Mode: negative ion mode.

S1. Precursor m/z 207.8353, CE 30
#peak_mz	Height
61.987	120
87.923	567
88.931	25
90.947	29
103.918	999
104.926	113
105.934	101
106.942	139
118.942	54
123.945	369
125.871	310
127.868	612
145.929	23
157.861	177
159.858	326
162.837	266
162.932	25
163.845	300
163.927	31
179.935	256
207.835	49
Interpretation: Reads as inorganic or metal-containing ion. The spectrum may be mixed. RT 368 s.

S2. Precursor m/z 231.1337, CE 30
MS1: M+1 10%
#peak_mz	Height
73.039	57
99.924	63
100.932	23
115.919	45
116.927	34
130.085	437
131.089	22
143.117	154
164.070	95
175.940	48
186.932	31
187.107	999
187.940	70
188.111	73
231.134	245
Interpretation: Tentative composition C10H19N2O4-. This spectrum alone may not be enough to confirm it. RT 490 s.
Candidates for C10H20N2O4 [M-H]-, with the chance of each: 13% Threonylleucine, CC(C)CC(NC(=O)C(N)C(C)O)C(=O)O | 7% Thr-Ile, CCC(C)C(NC(=O)C(N)C(C)O)C(=O)O | 80% something else

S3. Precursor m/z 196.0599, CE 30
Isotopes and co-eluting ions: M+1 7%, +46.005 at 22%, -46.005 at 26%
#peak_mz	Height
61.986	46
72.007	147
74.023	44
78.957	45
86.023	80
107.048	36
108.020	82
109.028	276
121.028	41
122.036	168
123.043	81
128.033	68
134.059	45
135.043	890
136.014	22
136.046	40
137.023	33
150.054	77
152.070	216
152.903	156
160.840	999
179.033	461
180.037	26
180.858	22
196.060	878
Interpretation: Neutral losses: NH3 to 179.033, CO2 to 152.070. RT 204 s.

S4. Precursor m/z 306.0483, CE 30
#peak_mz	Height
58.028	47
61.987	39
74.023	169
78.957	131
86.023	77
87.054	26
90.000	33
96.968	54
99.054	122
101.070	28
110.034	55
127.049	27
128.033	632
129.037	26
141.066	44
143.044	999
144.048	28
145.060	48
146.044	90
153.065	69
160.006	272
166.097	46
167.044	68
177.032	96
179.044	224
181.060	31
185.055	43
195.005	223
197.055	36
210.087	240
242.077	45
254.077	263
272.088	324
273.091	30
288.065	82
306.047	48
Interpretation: Tentative composition C9H13N3O7P-. This spectrum alone may not be enough to confirm it. The spectrum may be mixed. RT 106 s.

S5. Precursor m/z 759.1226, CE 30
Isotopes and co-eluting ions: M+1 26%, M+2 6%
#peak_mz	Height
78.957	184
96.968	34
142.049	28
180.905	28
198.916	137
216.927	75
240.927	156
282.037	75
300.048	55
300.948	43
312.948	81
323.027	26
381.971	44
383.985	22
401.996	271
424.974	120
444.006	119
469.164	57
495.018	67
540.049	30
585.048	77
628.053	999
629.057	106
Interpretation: Not annotated. RT 60 s.

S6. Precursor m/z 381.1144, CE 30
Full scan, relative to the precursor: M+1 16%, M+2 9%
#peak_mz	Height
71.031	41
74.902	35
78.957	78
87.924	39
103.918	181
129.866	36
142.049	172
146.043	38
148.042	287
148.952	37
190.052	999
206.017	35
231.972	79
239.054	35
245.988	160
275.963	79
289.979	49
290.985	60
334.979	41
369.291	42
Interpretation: Tentative composition C14H25N2O6S2-. Another ion of the same compound would help confirm this. RT 511 s.

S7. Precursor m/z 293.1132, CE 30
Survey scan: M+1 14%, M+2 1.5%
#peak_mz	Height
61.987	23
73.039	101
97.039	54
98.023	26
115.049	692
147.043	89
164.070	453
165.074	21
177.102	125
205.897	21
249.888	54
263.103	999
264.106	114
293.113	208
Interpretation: Neutral losses: CH2O to 263.103, C5H7NO3 to 164.070. RT 524 s.

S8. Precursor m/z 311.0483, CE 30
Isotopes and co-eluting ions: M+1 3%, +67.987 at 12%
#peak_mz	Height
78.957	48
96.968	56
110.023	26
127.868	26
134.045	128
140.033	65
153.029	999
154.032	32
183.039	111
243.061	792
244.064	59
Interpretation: Likely Pseudouridine, O=c1[nH]cc(C2OC(CO)C(O)C2O)c(=O)[nH]1 (C9H12N2O6, [M-H+HCOONa]-). Another ion of the same compound would help confirm this. RT 116 s.

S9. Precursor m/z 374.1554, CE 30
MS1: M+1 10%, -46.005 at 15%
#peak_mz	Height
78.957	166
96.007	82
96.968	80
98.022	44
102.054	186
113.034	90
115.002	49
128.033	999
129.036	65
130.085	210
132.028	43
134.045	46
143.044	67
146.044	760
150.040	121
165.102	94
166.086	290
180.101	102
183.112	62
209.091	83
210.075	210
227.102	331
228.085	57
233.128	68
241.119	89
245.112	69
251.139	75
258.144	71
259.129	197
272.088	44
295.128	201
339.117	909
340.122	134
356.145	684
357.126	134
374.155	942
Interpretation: Neutral losses: H2O to 356.145, H2O + NH3 to 339.117. Fragments: 356.145 C15H22N3O7-, 339.117 C15H19N2O7-, 227.102 C10H15N2O4-, 146.044 C5H8NO4-. Composition C15H24N3O8-; not identified further. RT 489 s.

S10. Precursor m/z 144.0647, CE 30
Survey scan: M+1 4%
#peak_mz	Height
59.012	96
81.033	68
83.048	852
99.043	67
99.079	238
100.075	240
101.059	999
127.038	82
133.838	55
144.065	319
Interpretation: Neutral losses: HNCO to 101.059, CO2 to 100.075. RT 426 s.

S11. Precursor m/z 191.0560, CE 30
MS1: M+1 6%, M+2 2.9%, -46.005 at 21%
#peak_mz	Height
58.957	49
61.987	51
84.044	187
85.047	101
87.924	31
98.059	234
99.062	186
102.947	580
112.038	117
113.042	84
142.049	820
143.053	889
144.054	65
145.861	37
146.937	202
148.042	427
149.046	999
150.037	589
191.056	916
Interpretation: Neutral losses: C2H2O to 149.046, CH4S to 143.053. RT 511 s.

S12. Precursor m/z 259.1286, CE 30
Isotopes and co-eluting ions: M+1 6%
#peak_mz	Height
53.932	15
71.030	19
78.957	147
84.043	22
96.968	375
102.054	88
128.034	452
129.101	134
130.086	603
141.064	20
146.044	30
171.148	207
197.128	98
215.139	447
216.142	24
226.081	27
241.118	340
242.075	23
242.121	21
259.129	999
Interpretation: Neutral losses: H2O to 241.118, CO2 to 215.139, C5H7NO3 to 130.086. Tentative composition C11H19N2O5-. This spectrum alone may not be enough to confirm it. RT 330 s.
Candidates for C11H20N2O5 [M-H]-, with the chance of each: 12% Glu-Leu, CC(C)CC(NC(=O)C(N)CCC(=O)O)C(=O)O | 6% glutamylisoleucine, CCC(C)C(NC(=O)C(N)CCC(=O)O)C(=O)O | 82% something else

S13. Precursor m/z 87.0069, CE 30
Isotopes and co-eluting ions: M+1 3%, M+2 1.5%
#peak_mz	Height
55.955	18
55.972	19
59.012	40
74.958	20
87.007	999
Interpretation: Reads as inorganic or metal-containing ion. RT 458 s.

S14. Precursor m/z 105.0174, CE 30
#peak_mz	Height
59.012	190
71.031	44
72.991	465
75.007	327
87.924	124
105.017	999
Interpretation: Neutral losses: CH2O to 75.007, CH4O to 72.991, CH2O2 to 59.012. RT 333 s.

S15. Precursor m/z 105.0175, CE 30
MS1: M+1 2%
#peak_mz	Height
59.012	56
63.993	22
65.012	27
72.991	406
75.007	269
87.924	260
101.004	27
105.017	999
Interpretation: Neutral losses: CH2O to 75.007, CH4O to 72.991, CH2O2 to 59.012. RT 432 s.

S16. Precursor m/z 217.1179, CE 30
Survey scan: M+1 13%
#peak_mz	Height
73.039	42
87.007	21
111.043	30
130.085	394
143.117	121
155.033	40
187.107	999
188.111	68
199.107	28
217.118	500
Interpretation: Neutral losses: CH2O to 187.107, C2H2O3 to 143.117. RT 488 s.

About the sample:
Organism or sample type: Homo sapiens
Study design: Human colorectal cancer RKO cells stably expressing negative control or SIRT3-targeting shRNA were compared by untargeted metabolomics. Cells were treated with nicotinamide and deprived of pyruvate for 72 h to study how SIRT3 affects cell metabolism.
Genotype: wild type (negative control shRNA)
Material: colorectal cancer cells
Strain: RKO
Method: negative mode, HSS T3 reversed phase
Time: 72 h pyruvate deprivation
Treatment: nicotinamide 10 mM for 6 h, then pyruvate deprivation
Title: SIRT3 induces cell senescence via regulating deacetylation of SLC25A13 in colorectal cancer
